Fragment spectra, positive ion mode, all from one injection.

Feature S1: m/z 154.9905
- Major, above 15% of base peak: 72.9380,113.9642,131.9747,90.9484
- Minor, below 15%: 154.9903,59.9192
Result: Reads as inorganic or metal-containing ion. Estimated probability 0.80. RT 12.5 min.

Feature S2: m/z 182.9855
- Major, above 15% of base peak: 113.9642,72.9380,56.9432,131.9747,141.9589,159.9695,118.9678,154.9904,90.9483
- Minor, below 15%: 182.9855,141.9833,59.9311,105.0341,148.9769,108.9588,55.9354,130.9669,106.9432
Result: Reads as inorganic or metal-containing ion. Estimated probability 0.80. RT 12.5 min.

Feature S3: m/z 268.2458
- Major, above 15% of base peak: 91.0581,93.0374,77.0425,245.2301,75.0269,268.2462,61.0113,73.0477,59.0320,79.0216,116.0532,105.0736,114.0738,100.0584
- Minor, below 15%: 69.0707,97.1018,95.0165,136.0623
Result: No confident formula. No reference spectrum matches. RT 12.5 min.

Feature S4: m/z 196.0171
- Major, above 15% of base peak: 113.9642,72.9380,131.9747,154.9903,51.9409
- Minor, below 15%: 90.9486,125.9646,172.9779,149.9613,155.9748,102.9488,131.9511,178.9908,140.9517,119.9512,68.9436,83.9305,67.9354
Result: Reads as inorganic or metal-containing ion. Estimated probability 0.80. RT 12.5 min.

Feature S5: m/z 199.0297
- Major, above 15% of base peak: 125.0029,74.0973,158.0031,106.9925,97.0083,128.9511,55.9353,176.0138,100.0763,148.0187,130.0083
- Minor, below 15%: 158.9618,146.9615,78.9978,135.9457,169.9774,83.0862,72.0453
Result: Small ions: 72.0453 C3H6NO+. No confident formula. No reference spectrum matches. RT 12.5 min.

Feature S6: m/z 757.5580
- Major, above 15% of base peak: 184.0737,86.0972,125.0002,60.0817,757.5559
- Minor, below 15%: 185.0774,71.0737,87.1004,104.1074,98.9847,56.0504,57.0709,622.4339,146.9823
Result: [M+H]+ of PC 34:3, C42H78NO8P. The selected precursor is its M+1 isotope peak. Estimated probability 0.92. RT 12.5 min.

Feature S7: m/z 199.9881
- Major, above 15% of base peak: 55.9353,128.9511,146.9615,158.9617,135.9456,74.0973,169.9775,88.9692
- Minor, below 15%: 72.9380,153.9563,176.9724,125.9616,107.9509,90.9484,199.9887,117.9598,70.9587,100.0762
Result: Reads as inorganic or metal-containing ion. Estimated probability 0.80. RT 12.5 min.

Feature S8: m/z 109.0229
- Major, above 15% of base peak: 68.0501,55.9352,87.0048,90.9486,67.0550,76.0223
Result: Reads as inorganic or metal-containing ion. A better scan would help confirm this. Estimated probability 0.78. RT 12.5 min.

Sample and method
Species: Mus musculus domesticus
MS platform: Q Exactive
Material: serum
Project: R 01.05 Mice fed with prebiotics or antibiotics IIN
Tags: Mice serum, antibiotics, prebiotics
Repository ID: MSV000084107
